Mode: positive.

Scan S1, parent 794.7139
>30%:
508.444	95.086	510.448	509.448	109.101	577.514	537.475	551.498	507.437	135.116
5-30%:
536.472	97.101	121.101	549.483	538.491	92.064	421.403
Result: Fragments with one fitting formula: 121.101 C9H13+, 109.101 C8H13+, 97.101 C7H13+, 95.086 C7H11+. Retention time: 20.5 min. CE 30.

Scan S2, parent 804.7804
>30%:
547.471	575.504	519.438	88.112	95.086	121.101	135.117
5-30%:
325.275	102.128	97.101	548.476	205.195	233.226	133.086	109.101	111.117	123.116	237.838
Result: Fragments with one fitting formula: 135.117 C10H15+, 121.101 C9H13+, 109.101 C8H13+, 102.128 C6H16N+, 97.101 C7H13+, 95.086 C7H11+, 88.112 C5H14N+. Retention time: 20.6 min. CE 30.

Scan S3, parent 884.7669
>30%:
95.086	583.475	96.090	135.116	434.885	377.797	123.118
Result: Ion formula probably C56H102NO6+. A better scan would help confirm this. Retention time: 20.5 min. CE 30.

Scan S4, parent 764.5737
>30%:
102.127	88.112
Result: Fragments with one fitting formula: 102.127 C6H16N+, 88.112 C5H14N+. The spectrum may be mixed. Retention time: 20.5 min. CE 30.

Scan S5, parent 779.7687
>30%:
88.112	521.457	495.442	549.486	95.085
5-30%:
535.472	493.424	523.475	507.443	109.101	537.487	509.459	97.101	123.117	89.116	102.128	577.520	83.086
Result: Ion formula probably C50H100NO4+. What was isolated is the M+1 isotope of that ion. Retention time: 20.6 min. CE 30.

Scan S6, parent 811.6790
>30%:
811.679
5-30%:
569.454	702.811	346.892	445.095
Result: Ion formula probably C50H92NaO6+. A better scan would help confirm this. Retention time: 20.6 min. CE 30.

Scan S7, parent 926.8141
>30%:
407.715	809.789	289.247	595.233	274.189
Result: Ion formula probably C59H108NO6+. A better scan would help confirm this. Much of the strong signal is not assigned to this ion. Retention time: 20.6 min. CE 30.

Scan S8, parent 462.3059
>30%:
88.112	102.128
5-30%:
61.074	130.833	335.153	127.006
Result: Formula candidates: C23H44NO8+ (56% of fragment height). Fragments with one fitting formula: 102.128 C6H16N+, 88.112 C5H14N+. Retention time: 20.5 min. CE 30.

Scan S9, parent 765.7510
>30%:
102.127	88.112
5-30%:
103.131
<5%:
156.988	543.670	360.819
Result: Fragments with one fitting formula: 102.127 C6H16N+, 88.112 C5H14N+. Retention time: 20.5 min. CE 30.

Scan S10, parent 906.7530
>30%:
102.127 [C6H16N+]	103.131
5-30%:
337.276 [C24H35N+•]	109.101 [C8H13+]
Result: Ion formula probably C58H100NO6+. A better scan would help confirm this. Retention time: 20.5 min. CE 30.

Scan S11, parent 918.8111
>30%:
102.128	603.537
5-30%:
605.537 [C38H71NO4+•]	103.131	617.549 [C40H73O4+]	109.101 [C8H13+]	248.758	185.982
Result: Ion formula C57H108NO7+; adduct and structure open. Class: Glycerolipids. A better scan would help confirm this. Retention time: 20.6 min. CE 30.

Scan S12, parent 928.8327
>30%:
102.128
5-30%:
285.222	173.133 [C13H17+]	103.131	591.535 [C38H71O4+]	627.536	592.542	131.086 [C10H11+]
Result: Ion formula probably C59H110NO6+. Retention time: 20.5 min. CE 30.

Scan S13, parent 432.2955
>30%:
88.112 [C5H14N+]	102.128 [C6H16N+]
5-30%:
119.085 [C9H11+]	355.280	266.771	134.992 [C3H3O6+]
Result: Ion formula probably C22H42NO7+. Retention time: 20.5 min. CE 30.
Structure candidates for C22H38O7 [M+NH4]+, most likely first: Ascorbyl palmitate, CCCCCCCCCCCCCCCC(=O)OCC(O)C1OC(=O)C(O)=C1O: 30% | other: 70%

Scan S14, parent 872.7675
>30%:
95.086 [C7H11+]	587.496	121.101 [C9H13+]	109.101 [C8H13+]	574.487	135.117 [C10H15+]	577.511	573.486 [C37H65O4+]	551.497	575.500	588.498 [C37H66NO4+]	572.478 [C37H64O4+•]	576.506	161.133 [C12H17+]	550.483 [C34H64NO4+]	239.921	93.070 [C7H9+]	552.497 [C34H66NO4+]
Result: Ion formula C55H102NO6+; adduct and structure open. A better scan would help confirm this. Retention time: 20.6 min. CE 30.

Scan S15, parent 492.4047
>30%:
102.128 [C6H16N+]
5-30%:
88.112 [C5H14N+]
Result: Ion formula probably C30H54NO4+. Retention time: 20.6 min. CE 30.

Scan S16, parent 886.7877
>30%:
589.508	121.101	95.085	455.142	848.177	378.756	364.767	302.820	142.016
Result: Ion formula probably C56H104NO6+. A better scan would help confirm this. Retention time: 20.6 min. CE 30.

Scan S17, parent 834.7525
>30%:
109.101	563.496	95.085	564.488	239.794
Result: Ion formula probably C52H100NO6+. A better scan would help confirm this. Retention time: 20.6 min. CE 30.

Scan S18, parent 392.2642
>30%:
149.023 [C8H5O3+]	150.027
5-30%:
71.085 [C5H11+]	88.111 [C5H14N+]	167.034 [C8H7O4+]	57.070 [C4H9+]	168.038
Result: Ion formula probably C19H38NO7+. Another ion of the same compound would help confirm this. The spectrum may be mixed. Retention time: 20.6 min. CE 30.

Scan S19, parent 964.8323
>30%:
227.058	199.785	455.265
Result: Ion formula probably C62H110NO6+. A better scan would help confirm this. Retention time: 20.5 min. CE 30.

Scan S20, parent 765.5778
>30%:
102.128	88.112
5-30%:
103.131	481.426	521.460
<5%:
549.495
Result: Fragments with one fitting formula: 102.128 C6H16N+, 88.112 C5H14N+. The spectrum may be mixed. Retention time: 20.5 min. CE 30.

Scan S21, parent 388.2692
>30%:
88.112 [C5H14N+]
5-30%:
102.127 [C6H16N+]	119.020	105.935
Result: Ion formula probably C20H38NO6+. A better scan would help confirm this. Retention time: 20.5 min. CE 30.

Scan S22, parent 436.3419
>30%:
149.023 [C8H5O3+]	88.112
5-30%:
184.927	65.905	167.034 [C8H7O4+]	66.921
Result: Ion formula probably C26H46NO4+. Retention time: 20.6 min. CE 30.

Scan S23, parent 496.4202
>30%:
89.060	133.086	283.175 [C12H27O7+]	88.112
5-30%:
285.775
Result: Ion formula probably C26H58NO7+. Retention time: 20.5 min. CE 30.

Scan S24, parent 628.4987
>30%:
133.086 [C6H13O3+]	89.060 [C4H9O2+]	88.112
5-30%:
415.256	188.181	377.092
Result: Ion formula probably C32H70NO10+. Retention time: 20.6 min. CE 30.

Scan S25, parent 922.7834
>30%:
626.526 [C41H70O4+•]	121.101 [C9H13+]	601.518 [C39H69O4+]	109.101 [C8H13+]	627.526	628.536	600.501	621.572	518.113	116.063
Result: C59H104NO6+; most likely C59H100O6 as [M+NH4]+. No structure assigned. A better scan would help confirm this. Retention time: 20.6 min. CE 30.

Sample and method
Sample origin: Caenorhabditis elegans
Acquired on: Thermo Orbitrap ID-X Tribrid
Method: positive mode lipidomics, C18
Material: whole worms (day 1 adults)
Medium: NGM plates with OP50, 51 mM NaCl
Time: day 1 adult
Genotype: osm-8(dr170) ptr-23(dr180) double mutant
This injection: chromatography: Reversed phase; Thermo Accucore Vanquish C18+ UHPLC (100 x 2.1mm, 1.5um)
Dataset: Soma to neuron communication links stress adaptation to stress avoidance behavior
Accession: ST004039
